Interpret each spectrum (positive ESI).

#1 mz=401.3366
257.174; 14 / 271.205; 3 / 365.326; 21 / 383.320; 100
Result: Ion formula probably C22H45N2O4+. This scan alone may not settle the call. RT 1889 s.

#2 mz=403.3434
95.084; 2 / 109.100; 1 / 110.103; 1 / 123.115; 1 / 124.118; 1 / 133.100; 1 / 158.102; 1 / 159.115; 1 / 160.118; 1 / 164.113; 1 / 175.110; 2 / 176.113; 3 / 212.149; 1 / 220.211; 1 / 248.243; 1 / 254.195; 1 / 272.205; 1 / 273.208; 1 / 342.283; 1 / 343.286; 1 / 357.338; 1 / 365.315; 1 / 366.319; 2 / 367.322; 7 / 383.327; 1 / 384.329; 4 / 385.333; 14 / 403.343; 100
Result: Losses from the precursor: H2O to 385.333, 2 H2O to 367.322. RT 1904 s.

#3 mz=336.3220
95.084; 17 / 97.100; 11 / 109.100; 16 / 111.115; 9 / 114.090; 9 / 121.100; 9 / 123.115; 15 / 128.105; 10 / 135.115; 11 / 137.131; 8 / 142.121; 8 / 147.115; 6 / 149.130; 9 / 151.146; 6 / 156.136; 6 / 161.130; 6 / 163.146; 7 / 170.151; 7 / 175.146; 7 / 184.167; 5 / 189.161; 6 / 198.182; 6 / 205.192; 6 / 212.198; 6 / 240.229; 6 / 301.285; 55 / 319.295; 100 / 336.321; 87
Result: Losses from the precursor: NH3 to 319.295, H2O + NH3 to 301.285. RT 1942 s.

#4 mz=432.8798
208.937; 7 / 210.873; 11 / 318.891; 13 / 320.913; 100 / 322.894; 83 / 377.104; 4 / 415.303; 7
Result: Likely inorganic or metal-containing ion. This scan alone may not settle the call. RT 1950 s.

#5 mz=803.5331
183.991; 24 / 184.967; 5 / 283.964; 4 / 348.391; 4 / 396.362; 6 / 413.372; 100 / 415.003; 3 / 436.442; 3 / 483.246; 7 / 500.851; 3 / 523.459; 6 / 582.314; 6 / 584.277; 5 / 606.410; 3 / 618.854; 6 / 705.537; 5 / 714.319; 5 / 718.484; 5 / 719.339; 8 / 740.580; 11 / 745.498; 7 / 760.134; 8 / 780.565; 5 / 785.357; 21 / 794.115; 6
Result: A weak lead: PE 40:9, C45H72NO8P, [M+NH4]+. This scan alone may not settle the call. RT 1976 s.
Peaks: 183.991: C7H5O4P+•; 396.362: C28H46N+; 413.372: C24H49N2O3+; 523.459: C28H64N2O4P+

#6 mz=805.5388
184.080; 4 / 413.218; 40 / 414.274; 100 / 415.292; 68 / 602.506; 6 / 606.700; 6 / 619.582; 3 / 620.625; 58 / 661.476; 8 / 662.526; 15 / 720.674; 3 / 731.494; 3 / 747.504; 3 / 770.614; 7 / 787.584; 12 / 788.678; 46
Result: Ion formula probably C45H76N2O8P+. What was isolated is the M+2 isotope of that ion. RT 1981 s.

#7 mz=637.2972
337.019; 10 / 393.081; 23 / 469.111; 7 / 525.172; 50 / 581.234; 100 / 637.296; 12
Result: Losses from the precursor: C4H8 to 581.234. Tentative formulas, best first: C31H45N2O12+ 0.17. RT 1992 s.

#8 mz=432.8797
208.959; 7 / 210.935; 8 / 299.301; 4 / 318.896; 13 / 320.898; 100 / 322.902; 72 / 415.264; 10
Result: Likely inorganic or metal-containing ion. RT 2024 s.

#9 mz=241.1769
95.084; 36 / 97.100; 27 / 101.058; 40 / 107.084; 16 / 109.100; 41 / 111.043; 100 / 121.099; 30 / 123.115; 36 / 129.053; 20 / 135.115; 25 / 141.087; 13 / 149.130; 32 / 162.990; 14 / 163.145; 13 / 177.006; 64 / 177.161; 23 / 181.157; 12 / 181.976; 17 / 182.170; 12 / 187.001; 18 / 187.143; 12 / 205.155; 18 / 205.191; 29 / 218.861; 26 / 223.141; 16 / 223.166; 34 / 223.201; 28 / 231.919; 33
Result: Losses from the precursor: H2O to 223.166, 2 H2O to 205.155, CH2O2 + H2O to 177.161. RT 2049 s.

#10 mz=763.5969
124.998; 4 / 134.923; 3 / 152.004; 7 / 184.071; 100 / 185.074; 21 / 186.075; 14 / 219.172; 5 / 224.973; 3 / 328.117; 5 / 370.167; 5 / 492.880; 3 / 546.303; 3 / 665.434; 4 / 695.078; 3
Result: Ion formula C41H84N2O8P+; adduct and structure open. This scan alone may not settle the call. RT 2050 s.

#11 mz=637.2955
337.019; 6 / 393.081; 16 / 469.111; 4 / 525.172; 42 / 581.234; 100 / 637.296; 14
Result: Losses from the precursor: C4H8 to 581.234. Tentative formulas, best first: C34H46NaO10+ 0.20. RT 2065 s.

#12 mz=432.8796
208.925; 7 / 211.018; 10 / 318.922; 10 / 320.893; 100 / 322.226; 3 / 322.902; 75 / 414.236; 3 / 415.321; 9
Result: Likely inorganic or metal-containing ion. This scan alone may not settle the call. RT 2093 s.

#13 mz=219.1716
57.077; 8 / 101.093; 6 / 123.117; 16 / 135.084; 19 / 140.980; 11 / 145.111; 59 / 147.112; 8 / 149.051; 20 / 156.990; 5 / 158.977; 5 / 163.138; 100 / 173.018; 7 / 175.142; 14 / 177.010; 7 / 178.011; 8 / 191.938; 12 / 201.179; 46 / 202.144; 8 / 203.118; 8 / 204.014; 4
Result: Fragments with one fitting formula: 147.112 C6H15N2O2+, 123.117 C9H15+. RT 2105 s.

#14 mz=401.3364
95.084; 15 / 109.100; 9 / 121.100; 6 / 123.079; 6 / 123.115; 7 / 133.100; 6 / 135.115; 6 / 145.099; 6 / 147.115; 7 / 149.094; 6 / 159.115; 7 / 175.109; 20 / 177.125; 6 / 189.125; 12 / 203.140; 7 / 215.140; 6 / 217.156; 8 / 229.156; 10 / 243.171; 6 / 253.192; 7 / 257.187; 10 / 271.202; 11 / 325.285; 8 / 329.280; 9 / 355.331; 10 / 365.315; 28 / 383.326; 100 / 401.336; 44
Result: Losses from the precursor: H2O to 383.326, 2 H2O to 365.315, CH2O2 to 355.331. Tentative formulas, best first: C22H45N2O4+ 0.77. If right, neutral C22H44N2O4, [M+H]+. If C22H45N2O4+: assigned ions: 383.326 C22H43N2O3+, 365.315 C22H41N2O2+, 355.331 C21H43N2O2+, 329.280 C18H37N2O3+, 325.285 C19H37N2O2+, 271.202 C14H27N2O3+, 257.187 C13H25N2O3+, 243.171 C12H23N2O3+, 229.156 C11H21N2O3+, 217.156 C10H21N2O3+, 215.140 C10H19N2O3+. RT 2117 s.

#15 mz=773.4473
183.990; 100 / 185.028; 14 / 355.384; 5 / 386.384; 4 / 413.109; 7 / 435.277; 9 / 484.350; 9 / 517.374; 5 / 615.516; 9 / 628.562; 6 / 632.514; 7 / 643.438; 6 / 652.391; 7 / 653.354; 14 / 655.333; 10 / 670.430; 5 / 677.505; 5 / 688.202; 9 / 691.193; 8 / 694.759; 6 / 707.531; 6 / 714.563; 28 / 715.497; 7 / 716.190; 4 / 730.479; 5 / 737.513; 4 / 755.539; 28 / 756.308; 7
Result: Ion formula probably C41H66NaO12+. This scan alone may not settle the call. Some main peaks are unassigned, so the spectrum may be mixed. RT 2120 s.

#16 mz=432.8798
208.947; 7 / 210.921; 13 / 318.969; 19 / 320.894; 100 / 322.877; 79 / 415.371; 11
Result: Likely inorganic or metal-containing ion. This scan alone may not settle the call. RT 2164 s.

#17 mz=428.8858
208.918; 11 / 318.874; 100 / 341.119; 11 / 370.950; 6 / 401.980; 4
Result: Likely inorganic or metal-containing ion. This scan alone may not settle the call. RT 2182 s.

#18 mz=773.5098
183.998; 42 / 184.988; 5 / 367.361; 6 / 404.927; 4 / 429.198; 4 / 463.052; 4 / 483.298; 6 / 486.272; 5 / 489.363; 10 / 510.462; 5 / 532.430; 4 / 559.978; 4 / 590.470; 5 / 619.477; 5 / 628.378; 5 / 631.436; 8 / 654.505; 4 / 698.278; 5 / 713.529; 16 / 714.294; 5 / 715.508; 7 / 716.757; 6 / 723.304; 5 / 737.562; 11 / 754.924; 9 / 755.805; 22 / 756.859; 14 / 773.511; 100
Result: Ion formula probably C40H74N2O10P+. This scan alone may not settle the call. RT 2205 s.

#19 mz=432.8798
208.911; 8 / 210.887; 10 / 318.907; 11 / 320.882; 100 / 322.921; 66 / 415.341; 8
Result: Likely inorganic or metal-containing ion. This scan alone may not settle the call. RT 2232 s.

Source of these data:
Organism: Homo sapiens
Acquired on: LTQ Orbitrap Velos
Sample: strain: Calu-3; method: lipidomics LC-MS/MS, positive mode, C18 column, LTQ Orbitrap Velos; material: cultured lung cells, lipid extract; extract: MPLEx chloroform/methanol, organic phase (lipids); treatment: mock infection; time: 24 h
Study: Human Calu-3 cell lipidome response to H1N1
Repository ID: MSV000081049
